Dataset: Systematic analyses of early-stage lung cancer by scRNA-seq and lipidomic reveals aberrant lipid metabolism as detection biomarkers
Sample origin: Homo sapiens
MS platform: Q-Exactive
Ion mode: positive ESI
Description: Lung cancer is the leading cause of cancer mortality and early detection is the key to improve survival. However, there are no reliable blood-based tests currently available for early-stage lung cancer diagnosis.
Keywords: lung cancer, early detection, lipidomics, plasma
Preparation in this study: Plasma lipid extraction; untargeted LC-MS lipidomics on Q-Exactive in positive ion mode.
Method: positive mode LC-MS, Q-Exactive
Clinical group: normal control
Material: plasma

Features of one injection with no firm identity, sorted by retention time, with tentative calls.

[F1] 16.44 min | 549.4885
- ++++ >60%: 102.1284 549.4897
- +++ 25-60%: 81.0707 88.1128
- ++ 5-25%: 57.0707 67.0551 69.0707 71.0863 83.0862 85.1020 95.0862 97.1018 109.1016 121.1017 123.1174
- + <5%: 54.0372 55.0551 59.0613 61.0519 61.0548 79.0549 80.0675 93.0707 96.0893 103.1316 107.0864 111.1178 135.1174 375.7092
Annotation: The ion is C35H65O4+. This scan alone may not settle the call. (p = 0.98).
Peak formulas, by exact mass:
  57.0707 C4H9+
  67.0551 C5H7+
  69.0707 C5H9+
  71.0863 C5H11+
  79.0549 C6H7+
  81.0707 C6H9+
  83.0862 C6H11+
  85.1020 C6H13+
  93.0707 C7H9+
  95.0862 C7H11+
  97.1018 C7H13+
  107.0864 C8H11+
  109.1016 C8H13+
  111.1178 C8H15+
  121.1017 C9H13+
  123.1174 C9H15+
  135.1174 C10H15+
  549.4897 C35H65O4+ precursor

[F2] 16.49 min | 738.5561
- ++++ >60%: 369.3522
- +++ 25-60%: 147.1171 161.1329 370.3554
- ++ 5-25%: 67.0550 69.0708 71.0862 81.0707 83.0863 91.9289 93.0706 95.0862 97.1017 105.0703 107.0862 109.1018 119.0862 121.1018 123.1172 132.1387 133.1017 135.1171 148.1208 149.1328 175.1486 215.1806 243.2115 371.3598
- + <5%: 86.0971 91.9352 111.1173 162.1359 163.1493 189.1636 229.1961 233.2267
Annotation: Small ions: 133.1017 C10H13+, 132.1387 C7H18NO+, 121.1018 C9H13+, 119.0862 C9H11+, 109.1018 C8H13+, 107.0862 C8H11+, 105.0703 C8H9+, 97.1017 C7H13+, 95.0862 C7H11+, 93.0706 C7H9+, 83.0863 C6H11+, 81.0707 C6H9+, 71.0862 C5H11+, 69.0708 C5H9+, 67.0550 C5H7+. No formula scored well. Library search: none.

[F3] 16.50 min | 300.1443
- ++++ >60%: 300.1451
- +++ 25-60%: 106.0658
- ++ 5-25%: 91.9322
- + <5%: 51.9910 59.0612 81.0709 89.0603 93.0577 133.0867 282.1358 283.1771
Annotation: Small ions: 106.0658 C7H8N+, 89.0603 C4H9O2+, 81.0709 C6H9+, 59.0612 C2H7N2+. No formula scored well. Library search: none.

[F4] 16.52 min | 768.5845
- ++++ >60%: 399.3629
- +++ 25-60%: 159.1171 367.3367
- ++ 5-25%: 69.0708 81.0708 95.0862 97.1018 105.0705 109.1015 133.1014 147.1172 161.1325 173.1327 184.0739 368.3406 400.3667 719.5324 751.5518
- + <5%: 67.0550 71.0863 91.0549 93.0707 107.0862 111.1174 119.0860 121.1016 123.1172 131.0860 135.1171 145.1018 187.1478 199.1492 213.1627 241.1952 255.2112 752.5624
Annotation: Tentative composition C40H82NO12+. This spectrum alone may not be enough to confirm it. (p = 0.58).
Peak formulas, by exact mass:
  69.0708 C5H9+
  81.0708 C6H9+
  93.0707 C7H9+
  95.0862 C7H11+
  97.1018 C7H13+
  105.0705 C8H9+
  107.0862 C8H11+
  109.1015 C8H13+
  121.1016 C9H13+
  133.1014 C10H13+
  147.1172 C11H15+
  159.1171 C12H15+
  161.1325 C12H17+
  173.1327 C13H17+
  367.3367 C27H43+
  399.3629 C28H47O+
  719.5324 C39H75O11+ (loss of CH7NO)
Possible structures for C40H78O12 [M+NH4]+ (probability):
  CCCCCCCCCCCC(=O)OCCOCCOCCOCCOCCOCCOCCOCCOCCOC(=O)CCCCCCCCC 23%
  something else 77%

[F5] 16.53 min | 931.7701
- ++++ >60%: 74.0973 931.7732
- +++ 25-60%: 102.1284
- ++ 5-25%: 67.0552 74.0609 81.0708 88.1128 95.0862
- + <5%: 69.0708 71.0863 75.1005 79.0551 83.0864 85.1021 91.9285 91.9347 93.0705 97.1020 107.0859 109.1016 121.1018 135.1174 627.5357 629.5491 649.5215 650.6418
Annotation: Tentative composition C59H104NaO6+. Some main peaks are unassigned, so the spectrum may be mixed.

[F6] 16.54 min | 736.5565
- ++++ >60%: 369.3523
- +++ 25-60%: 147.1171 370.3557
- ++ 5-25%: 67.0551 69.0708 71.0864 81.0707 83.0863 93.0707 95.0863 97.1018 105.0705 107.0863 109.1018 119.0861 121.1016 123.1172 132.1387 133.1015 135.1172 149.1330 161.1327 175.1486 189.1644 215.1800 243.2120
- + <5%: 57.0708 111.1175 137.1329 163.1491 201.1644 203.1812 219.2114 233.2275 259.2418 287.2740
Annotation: Small ions: 132.1387 C7H18NO+, 119.0861 C9H11+, 109.1018 C8H13+, 107.0863 C8H11+, 105.0705 C8H9+, 97.1018 C7H13+, 95.0863 C7H11+, 93.0707 C7H9+, 83.0863 C6H11+, 81.0707 C6H9+, 71.0864 C5H11+, 69.0708 C5H9+, 67.0551 C5H7+. No formula scored well. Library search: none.

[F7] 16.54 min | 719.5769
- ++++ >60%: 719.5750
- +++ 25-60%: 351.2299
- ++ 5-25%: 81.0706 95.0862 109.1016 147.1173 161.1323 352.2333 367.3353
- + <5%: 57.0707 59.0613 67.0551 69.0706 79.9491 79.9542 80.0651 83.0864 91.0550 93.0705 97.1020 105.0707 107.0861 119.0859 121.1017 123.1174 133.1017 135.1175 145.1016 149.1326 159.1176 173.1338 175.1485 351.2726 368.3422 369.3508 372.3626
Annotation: Probably CE 22:6, C49H76O2, as [M+Na]+. (p = 0.80).
Peak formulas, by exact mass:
  67.0551 C5H7+
  69.0706 C5H9+
  81.0706 C6H9+
  83.0864 C6H11+
  91.0550 C7H7+
  93.0705 C7H9+
  95.0862 C7H11+
  105.0707 C8H9+
  107.0861 C8H11+
  109.1016 C8H13+
  119.0859 C9H11+
  121.1017 C9H13+
  123.1174 C9H15+
  133.1017 C10H13+
  135.1175 C10H15+
  145.1016 C11H13+
  147.1173 C11H15+
  149.1326 C11H17+
  159.1176 C12H15+
  173.1338 C13H17+
  175.1485 C13H19+
  351.2299 C22H32NaO2+
  719.5750 C49H76NaO2+ precursor

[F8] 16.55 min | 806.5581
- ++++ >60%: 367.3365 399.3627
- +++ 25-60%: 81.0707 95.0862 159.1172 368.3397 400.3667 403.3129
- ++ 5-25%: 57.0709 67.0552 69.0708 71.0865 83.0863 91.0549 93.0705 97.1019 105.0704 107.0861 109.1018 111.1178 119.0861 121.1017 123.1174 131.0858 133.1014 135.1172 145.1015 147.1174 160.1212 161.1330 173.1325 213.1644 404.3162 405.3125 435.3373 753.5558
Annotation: Small ions: 123.1174 C9H15+, 121.1017 C9H13+, 119.0861 C9H11+, 111.1178 C8H15+, 109.1018 C8H13+, 107.0861 C8H11+, 105.0704 C8H9+, 97.1019 C7H13+, 95.0862 C7H11+, 93.0705 C7H9+, 91.0549 C7H7+, 83.0863 C6H11+, 81.0707 C6H9+, 71.0865 C5H11+, 69.0708 C5H9+, 67.0552 C5H7+, 57.0709 C4H9+. No formula scored well. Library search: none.

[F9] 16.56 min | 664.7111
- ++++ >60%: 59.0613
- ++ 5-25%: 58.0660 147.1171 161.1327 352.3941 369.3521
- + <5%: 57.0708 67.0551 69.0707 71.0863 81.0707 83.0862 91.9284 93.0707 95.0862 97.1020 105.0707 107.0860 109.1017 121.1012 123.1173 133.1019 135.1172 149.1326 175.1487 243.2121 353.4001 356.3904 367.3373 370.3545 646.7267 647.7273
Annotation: Small ions: 59.0613 C2H7N2+, 58.0660 C3H8N+. No formula scored well. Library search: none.

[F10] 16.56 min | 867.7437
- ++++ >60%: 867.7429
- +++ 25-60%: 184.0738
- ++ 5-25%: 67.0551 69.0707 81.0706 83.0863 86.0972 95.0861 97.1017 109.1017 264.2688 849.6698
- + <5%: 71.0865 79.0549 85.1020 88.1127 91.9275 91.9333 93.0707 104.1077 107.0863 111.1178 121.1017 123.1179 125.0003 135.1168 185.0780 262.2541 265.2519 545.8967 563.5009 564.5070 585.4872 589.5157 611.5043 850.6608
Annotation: Small ions: 123.1179 C9H15+, 121.1017 C9H13+, 111.1178 C8H15+, 109.1017 C8H13+, 97.1017 C7H13+, 95.0861 C7H11+, 93.0707 C7H9+, 88.1127 C5H14N+, 86.0972 C5H12N+, 85.1020 C6H13+, 83.0863 C6H11+, 81.0706 C6H9+, 71.0865 C5H11+, 69.0707 C5H9+, 67.0551 C5H7+. No formula scored well. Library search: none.

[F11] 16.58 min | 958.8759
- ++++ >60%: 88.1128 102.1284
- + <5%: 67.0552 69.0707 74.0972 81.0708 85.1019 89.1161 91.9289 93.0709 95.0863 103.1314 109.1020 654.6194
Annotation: Tentative composition C61H116NO6+. This scan alone may not settle the call. (p = 0.82)

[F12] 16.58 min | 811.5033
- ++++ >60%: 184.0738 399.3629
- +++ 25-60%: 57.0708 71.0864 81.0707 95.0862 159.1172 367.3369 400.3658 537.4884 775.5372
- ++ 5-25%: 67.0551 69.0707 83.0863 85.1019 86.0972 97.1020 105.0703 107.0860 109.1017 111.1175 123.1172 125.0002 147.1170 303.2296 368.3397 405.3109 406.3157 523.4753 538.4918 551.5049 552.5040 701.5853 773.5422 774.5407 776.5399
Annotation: Small ions: 111.1175 C8H15+, 109.1017 C8H13+, 107.0860 C8H11+, 105.0703 C8H9+, 97.1020 C7H13+, 95.0862 C7H11+, 86.0972 C5H12N+, 85.1019 C6H13+, 83.0863 C6H11+, 81.0707 C6H9+, 71.0864 C5H11+, 69.0707 C5H9+, 67.0551 C5H7+, 57.0708 C4H9+. No formula scored well. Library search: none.

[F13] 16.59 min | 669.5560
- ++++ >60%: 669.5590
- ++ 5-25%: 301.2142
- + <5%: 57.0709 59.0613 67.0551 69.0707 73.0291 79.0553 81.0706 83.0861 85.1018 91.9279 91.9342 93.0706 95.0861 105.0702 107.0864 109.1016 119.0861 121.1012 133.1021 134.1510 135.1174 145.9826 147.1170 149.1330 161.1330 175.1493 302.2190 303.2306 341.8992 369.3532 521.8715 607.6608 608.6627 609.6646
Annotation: Tentatively the lipid CE 18:3 (C45H74O2, [M+Na]+). (p = 0.52).
Peak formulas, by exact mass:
  57.0709 C4H9+
  67.0551 C5H7+
  69.0707 C5H9+
  73.0291 C3H5O2+
  79.0553 C6H7+
  81.0706 C6H9+
  83.0861 C6H11+
  85.1018 C6H13+
  93.0706 C7H9+
  95.0861 C7H11+
  105.0702 C8H9+
  107.0864 C8H11+
  109.1016 C8H13+
  119.0861 C9H11+
  121.1012 C9H13+
  133.1021 C10H13+
  135.1174 C10H15+
  147.1170 C11H15+
  149.1330 C11H17+
  161.1330 C12H17+
  175.1493 C13H19+
  301.2142 C18H30NaO2+
  303.2306 C18H32NaO2+
  669.5590 C45H74NaO2+ precursor

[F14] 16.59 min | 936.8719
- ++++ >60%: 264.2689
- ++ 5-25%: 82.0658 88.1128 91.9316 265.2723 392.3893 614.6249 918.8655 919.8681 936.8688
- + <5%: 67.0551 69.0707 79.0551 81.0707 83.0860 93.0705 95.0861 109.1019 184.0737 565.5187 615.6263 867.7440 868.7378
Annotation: Precursor loses H2O to 918.8655. Small ions: 88.1128 C5H14N+, 82.0658 C5H8N+. No formula scored well. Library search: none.

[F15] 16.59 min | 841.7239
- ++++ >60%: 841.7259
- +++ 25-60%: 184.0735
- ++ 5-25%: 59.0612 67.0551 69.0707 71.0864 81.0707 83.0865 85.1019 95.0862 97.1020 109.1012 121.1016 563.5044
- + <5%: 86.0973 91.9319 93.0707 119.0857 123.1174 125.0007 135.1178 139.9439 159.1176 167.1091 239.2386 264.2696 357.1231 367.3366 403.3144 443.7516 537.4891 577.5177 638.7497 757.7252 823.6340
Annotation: Small ions: 159.1176 C12H15+, 135.1178 C10H15+, 123.1174 C9H15+, 121.1016 C9H13+, 97.1020 C7H13+, 95.0862 C7H11+, 93.0707 C7H9+, 86.0973 C5H12N+, 85.1019 C6H13+, 83.0865 C6H11+, 81.0707 C6H9+, 71.0864 C5H11+, 69.0707 C5H9+, 67.0551 C5H7+, 59.0612 C2H7N2+. No formula scored well. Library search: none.

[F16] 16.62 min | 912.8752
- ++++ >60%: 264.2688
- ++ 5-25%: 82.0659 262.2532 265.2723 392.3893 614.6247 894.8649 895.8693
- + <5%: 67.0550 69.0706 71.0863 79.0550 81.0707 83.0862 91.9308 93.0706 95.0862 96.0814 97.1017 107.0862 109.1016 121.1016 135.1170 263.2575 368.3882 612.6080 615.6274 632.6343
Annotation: Tentative composition C60H114NO4+. (p = 0.59).
Peak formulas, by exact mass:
  81.0707 C6H9+
  82.0659 C5H8N+
  262.2532 C18H32N+
  264.2688 C18H34N+
  392.3893 C26H50NO+
  614.6247 C42H80NO+
  894.8649 C60H112NO3+ (loss of H2O)
